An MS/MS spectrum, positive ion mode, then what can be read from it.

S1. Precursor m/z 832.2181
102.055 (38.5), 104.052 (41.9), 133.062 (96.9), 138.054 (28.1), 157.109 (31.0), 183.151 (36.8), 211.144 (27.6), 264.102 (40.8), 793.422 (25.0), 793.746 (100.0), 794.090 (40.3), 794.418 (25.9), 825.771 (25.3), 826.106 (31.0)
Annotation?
Fragments with one fitting formula: 102.055 C4H8NO2+. Retention time: 209 s.

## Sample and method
Organism or sample type: Homo sapiens
Mass spectrometer: maXis
Study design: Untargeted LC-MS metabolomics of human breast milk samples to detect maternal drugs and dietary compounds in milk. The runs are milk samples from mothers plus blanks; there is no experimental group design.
Material: breast milk
Method: RPLC positive mode, maXis impact HD
Title: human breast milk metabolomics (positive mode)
